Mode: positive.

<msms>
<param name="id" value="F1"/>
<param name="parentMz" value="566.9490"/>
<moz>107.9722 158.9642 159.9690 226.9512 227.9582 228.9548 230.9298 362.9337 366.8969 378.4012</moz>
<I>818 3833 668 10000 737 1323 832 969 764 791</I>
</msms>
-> Reads as inorganic or metal-containing ion. Eluted at 575 s.

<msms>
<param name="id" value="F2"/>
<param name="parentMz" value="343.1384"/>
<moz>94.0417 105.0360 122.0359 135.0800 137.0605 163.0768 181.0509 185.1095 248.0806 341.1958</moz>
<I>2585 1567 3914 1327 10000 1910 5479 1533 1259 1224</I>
<annotation>"C6H6O+•" "" "C7H6O2+•" "C9H11O+" "C8H9O2+" "" "" "" "" ""</annotation>
</msms>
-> Best ion formula, uncertain: C16H23O8+. Eluted at 198 s.

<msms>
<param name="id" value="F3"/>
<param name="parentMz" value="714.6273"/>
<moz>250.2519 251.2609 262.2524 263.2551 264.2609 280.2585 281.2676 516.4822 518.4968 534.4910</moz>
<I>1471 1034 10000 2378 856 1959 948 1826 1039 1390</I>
<annotation>"C17H32N+" "" "C18H32N+" "" "" "" "" "" "" ""</annotation>
</msms>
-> Best ion formula, uncertain: C42H84NO7+. The call may need more than this one scan. Eluted at 484 s.

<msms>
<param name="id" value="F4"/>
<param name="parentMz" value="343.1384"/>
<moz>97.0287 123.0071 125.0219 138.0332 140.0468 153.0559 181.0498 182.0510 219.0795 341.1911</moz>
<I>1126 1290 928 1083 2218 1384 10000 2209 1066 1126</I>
<annotation>"C5H5O2+" "" "" "" "C7H8O3+•" "" "C9H9O4+ (C7H14O4 lost)" "" "" ""</annotation>
</msms>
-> Best ion formula, uncertain: C16H23O8+. A better scan would help confirm this. Eluted at 190 s.

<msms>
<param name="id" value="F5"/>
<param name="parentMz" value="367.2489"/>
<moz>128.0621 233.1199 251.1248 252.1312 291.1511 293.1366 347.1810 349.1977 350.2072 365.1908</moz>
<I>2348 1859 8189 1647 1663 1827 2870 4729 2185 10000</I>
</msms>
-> Best ion formula, uncertain: C21H35O5+. The call may need more than this one scan. Some main peaks are unassigned, so the spectrum may be mixed. Eluted at 217 s.

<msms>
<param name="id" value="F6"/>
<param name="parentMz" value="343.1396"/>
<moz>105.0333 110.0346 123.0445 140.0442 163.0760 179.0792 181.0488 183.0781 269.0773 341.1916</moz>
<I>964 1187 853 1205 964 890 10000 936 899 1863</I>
<annotation>"C7H5O+" "" "C7H7O2+" "" "C10H11O2+ (C6H12O6 lost)" "" "C9H9O4+ (C7H14O4 lost)" "" "" ""</annotation>
</msms>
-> Likely formula C16H22O8 ([M+H]+, ion C16H23O8+). A better scan would help confirm this. Eluted at 189 s.

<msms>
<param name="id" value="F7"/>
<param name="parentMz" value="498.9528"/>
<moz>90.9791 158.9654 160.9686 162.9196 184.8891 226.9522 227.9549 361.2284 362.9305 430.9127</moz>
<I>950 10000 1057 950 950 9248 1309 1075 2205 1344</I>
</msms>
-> Reads as inorganic or metal-containing ion. Eluted at 570 s.

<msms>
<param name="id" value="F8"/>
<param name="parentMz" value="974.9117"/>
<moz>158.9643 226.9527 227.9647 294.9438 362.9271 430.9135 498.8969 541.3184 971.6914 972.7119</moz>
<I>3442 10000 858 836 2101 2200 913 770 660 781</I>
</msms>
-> Best ion formula, uncertain: C62H120NO6+. Some main peaks are unassigned, so the spectrum may be mixed. Eluted at 570 s.

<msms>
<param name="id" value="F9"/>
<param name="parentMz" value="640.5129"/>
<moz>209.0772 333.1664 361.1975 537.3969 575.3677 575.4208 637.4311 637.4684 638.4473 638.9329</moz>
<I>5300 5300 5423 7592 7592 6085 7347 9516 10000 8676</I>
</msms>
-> Best ion formula, uncertain: C37H70NO7+. Eluted at 498 s.

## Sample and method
Source given for the study: LapTop
Acquired on: maXis
Study design: 47 runs from 96-well plate positions, measured on a maXis instrument.
Title: LapTop v2
